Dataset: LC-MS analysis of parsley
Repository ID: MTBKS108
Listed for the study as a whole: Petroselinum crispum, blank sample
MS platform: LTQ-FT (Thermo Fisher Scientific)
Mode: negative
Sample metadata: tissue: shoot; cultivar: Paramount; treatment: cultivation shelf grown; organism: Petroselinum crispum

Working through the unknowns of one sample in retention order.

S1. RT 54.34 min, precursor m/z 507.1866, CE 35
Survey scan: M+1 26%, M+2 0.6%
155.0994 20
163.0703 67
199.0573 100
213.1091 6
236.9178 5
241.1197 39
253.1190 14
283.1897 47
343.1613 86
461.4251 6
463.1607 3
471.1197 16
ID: Ion formula C25H31O11-; adduct and structure open. This scan alone may not settle the call. Some main peaks are unassigned, so the spectrum may be mixed.

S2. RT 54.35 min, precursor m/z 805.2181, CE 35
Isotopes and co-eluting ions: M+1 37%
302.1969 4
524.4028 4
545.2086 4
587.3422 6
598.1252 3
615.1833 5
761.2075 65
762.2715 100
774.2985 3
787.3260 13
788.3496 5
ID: Tentative composition C37H41O20-. This scan alone may not settle the call. Some main peaks are unassigned, so the spectrum may be mixed.

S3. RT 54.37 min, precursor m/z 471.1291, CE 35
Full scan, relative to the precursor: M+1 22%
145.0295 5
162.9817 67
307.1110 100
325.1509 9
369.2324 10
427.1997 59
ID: Ion formula C24H23O10-; adduct and structure open. This scan alone may not settle the call. Some main peaks are unassigned, so the spectrum may be mixed.

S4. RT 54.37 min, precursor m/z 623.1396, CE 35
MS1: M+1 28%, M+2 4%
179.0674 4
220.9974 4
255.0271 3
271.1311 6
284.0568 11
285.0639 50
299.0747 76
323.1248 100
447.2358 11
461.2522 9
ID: Ion formula C31H27O14-; adduct and structure open. This scan alone may not settle the call.

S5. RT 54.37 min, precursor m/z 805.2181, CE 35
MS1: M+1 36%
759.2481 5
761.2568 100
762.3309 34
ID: Tentative composition C37H41O20-. This scan alone may not settle the call. Some main peaks are unassigned, so the spectrum may be mixed.

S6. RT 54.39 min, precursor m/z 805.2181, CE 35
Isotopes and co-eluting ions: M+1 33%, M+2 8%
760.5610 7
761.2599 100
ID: Tentative composition C37H41O20-. This scan alone may not settle the call. Some main peaks are unassigned, so the spectrum may be mixed.

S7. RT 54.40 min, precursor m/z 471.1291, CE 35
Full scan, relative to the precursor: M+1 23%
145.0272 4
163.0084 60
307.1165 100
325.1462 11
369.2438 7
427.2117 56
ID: Ion formula C24H23O10-; adduct and structure open. This scan alone may not settle the call.

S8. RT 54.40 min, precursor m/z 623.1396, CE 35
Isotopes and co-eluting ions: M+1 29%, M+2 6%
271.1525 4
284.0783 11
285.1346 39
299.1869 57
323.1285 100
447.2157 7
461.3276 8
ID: Ion formula C31H27O14-; adduct and structure open. This scan alone may not settle the call.

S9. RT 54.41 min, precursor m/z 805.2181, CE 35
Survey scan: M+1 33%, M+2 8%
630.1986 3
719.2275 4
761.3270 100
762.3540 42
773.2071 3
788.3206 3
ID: Tentative composition C37H41O20-. This scan alone may not settle the call. Some main peaks are unassigned, so the spectrum may be mixed.

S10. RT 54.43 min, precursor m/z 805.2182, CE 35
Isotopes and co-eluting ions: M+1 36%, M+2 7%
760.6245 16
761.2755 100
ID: Tentative composition C37H41O20-. This scan alone may not settle the call. Some main peaks are unassigned, so the spectrum may be mixed.

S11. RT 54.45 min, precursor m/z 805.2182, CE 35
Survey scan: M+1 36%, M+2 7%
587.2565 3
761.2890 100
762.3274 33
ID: Tentative composition C37H41O20-. This scan alone may not settle the call. Some main peaks are unassigned, so the spectrum may be mixed.

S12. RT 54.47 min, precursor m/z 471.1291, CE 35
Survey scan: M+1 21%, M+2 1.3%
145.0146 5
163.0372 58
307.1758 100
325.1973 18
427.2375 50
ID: Ion formula C24H23O10-; adduct and structure open. This scan alone may not settle the call. Some main peaks are unassigned, so the spectrum may be mixed.

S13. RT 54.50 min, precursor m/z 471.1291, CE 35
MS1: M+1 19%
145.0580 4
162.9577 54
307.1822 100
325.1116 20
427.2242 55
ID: Ion formula C24H23O10-; adduct and structure open. This scan alone may not settle the call. Some main peaks are unassigned, so the spectrum may be mixed.

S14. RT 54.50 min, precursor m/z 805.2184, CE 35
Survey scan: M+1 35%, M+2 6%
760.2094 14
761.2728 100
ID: Tentative composition C37H41O20-. This scan alone may not settle the call. Some main peaks are unassigned, so the spectrum may be mixed.

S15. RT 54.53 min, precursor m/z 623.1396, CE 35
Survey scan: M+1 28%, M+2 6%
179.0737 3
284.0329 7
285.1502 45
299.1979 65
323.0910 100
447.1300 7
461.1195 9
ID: Ion formula C31H27O14-; adduct and structure open. This scan alone may not settle the call.

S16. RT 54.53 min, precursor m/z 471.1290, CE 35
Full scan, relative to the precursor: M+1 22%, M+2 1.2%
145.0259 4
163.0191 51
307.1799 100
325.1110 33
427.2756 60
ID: Ion formula C24H23O10-; adduct and structure open. This scan alone may not settle the call. Some main peaks are unassigned, so the spectrum may be mixed.

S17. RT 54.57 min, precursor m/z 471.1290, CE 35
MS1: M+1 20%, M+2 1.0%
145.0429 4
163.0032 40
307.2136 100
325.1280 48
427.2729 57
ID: Ion formula C24H23O10-; adduct and structure open. This scan alone may not settle the call. Some main peaks are unassigned, so the spectrum may be mixed.

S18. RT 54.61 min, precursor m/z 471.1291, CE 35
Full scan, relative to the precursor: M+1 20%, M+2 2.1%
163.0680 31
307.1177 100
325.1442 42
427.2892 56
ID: [M-H]- of C24H24O10; a weak lead is O=C(C=Cc1ccc(O)cc1)OCC1OC(OC(=O)C=Cc2ccc(O)cc2)C(O)C(O)C1O or something close to it. This scan alone may not settle the call.
Peak formulas, by exact mass: 307.1177 = C16H19O6-; 325.1442 = C20H21O4-

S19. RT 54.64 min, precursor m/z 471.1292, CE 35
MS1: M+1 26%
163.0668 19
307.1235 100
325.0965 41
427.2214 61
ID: Ion formula C24H23O10-; adduct and structure open. This scan alone may not settle the call. Some main peaks are unassigned, so the spectrum may be mixed.
